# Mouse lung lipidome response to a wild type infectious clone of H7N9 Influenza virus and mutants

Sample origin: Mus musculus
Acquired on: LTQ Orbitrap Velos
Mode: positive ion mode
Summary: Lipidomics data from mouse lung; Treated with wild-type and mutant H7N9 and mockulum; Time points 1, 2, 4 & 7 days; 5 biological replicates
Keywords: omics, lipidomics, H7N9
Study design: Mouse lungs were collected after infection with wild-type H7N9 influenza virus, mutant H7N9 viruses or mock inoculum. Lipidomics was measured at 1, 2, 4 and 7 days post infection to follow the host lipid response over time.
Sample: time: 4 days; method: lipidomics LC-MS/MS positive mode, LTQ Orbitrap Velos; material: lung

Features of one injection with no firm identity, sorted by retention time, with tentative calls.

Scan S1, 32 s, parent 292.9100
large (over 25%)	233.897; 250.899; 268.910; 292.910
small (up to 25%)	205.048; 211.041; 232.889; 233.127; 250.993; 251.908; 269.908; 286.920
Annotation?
Likely inorganic or metal-containing ion. (p = 0.80)

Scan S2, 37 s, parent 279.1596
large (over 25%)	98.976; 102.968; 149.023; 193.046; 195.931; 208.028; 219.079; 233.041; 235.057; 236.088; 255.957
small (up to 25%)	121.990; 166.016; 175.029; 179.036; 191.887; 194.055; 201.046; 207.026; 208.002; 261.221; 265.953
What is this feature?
Composition C16H23O4+; not identified further. This scan alone may not settle the call.

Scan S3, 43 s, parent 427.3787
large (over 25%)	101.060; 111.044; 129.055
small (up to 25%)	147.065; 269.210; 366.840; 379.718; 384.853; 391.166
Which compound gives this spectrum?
Ion C26H51O4+, likely [M+H]+ of C26H50O4; structure open. Class: Fatty Acyls. (p = 0.99).
Peak assignments: 101.060 C5H9O2+; 111.044 C6H7O2+; 129.055 C6H9O3+; 147.065 C6H11O4+
Chance of each structure for C26H50O4 [M+H]+: bis(8-methylnonyl) hexanedioate, CC(C)CCCCCCCOC(=O)CCCCC(=O)OCCCCCCCC(C)C, p=21%; didecyl hexanedioate, CCCCCCCCCCOC(=O)CCCCC(=O)OCCCCCCCCCC, p=8%; bis(5-methyl-2-propan-2-ylhexyl) hexanedioate, CC(C)CCC(COC(=O)CCCCC(=O)OCC(CCC(C)C)C(C)C)C(C)C, p=3%; none of these, p=68%

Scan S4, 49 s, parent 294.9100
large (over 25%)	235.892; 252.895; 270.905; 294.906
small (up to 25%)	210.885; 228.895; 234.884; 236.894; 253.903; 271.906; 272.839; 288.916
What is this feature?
Likely inorganic or metal-containing ion. (p = 0.80)

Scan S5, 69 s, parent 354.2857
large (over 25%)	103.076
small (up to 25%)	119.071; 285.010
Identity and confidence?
Ion formula probably C17H40NO6+. Class: Organooxygen compounds. (p = 0.68).
Peak assignments: 103.076 C5H11O2+; 119.071 C5H11O3+
Chance of each structure for C17H36O6 [M+NH4]+: CCCCOCCOCCOCOCCOCCOCCCC, p=50%; none of these, p=50%

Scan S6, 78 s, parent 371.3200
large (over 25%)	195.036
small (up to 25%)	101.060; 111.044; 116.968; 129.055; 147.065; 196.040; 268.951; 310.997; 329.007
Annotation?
Fragments with one fitting formula: 111.044 C6H7O2+, 101.060 C5H9O2+.

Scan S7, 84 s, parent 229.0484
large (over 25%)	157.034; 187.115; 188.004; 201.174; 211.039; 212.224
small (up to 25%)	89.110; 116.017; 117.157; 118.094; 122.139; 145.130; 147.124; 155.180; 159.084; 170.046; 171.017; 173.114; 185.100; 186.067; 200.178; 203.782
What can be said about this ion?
Losses from the precursor: H2O to 211.039.

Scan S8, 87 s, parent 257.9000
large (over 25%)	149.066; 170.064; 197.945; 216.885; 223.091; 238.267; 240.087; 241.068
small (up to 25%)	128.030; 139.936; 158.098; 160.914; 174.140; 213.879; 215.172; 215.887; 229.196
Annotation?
Likely inorganic or metal-containing ion. This scan alone may not settle the call. (p = 0.78)

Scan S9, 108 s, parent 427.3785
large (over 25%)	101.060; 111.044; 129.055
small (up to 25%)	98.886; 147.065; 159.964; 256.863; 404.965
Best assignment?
Ion C26H51O4+, likely [M+H]+ of C26H50O4; structure open. Class: Fatty Acyls. (p = 0.99).
Peak assignments: 101.060 C5H9O2+; 111.044 C6H7O2+; 129.055 C6H9O3+; 147.065 C6H11O4+
Chance of each structure for C26H50O4 [M+H]+: bis(8-methylnonyl) hexanedioate, CC(C)CCCCCCCOC(=O)CCCCC(=O)OCCCCCCCC(C)C, p=21%; didecyl hexanedioate, CCCCCCCCCCOC(=O)CCCCC(=O)OCCCCCCCCCC, p=8%; bis(5-methyl-2-propan-2-ylhexyl) hexanedioate, CC(C)CCC(COC(=O)CCCCC(=O)OCC(CCC(C)C)C(C)C)C(C)C, p=3%; none of these, p=68%

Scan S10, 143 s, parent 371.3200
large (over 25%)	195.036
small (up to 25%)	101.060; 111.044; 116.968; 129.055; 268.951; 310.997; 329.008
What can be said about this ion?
Fragments with one fitting formula: 129.055 C6H9O3+, 111.044 C6H7O2+, 101.060 C5H9O2+.

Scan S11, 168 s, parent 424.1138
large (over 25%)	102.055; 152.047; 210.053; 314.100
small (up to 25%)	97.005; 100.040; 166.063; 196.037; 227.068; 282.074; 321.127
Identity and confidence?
Fragments with one fitting formula: 102.055 C4H8NO2+, 100.040 C4H6NO2+. Ranked ion formulas (unconfirmed): C20H23ClNO7+ (89% of fragment height).

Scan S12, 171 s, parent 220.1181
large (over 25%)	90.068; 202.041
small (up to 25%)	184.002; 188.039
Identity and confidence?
Composition C9H18NO5+; not identified further. This scan alone may not settle the call. Some main peaks are unassigned, so the spectrum may be mixed.

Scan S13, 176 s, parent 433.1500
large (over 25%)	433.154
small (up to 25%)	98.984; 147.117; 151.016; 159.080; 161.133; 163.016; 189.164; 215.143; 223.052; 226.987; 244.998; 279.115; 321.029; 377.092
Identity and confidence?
Fragments with one fitting formula: 161.133 C12H17+, 147.117 C11H15+.

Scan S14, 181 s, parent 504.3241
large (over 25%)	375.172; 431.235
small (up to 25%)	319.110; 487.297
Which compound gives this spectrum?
Ion formula probably C29H47NO4P+. (p = 0.59).
Peak assignments: 319.110 C17H20O4P+ (loss of C12H27N); 375.172 C21H28O4P+ (loss of C8H19N); 431.235 C25H36O4P+ (loss of C4H11N); 487.297 C29H44O4P+ (loss of NH3)
Chance of each structure for C29H43O4P [M+NH4]+: CC(C)(C)c1cc2c(c(C(C)(C)C)c1)OP(=O)(O)Oc1c(cc(C(C)(C)C)cc1C(C)(C)C)C2, p=29%; none of these, p=71%

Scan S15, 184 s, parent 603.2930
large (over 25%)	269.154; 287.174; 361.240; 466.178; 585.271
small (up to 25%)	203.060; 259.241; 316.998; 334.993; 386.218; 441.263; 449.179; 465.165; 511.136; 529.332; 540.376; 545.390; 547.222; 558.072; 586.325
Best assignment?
Ion formula probably C29H48O11P+. This scan alone may not settle the call. Some main peaks are unassigned, so the spectrum may be mixed.
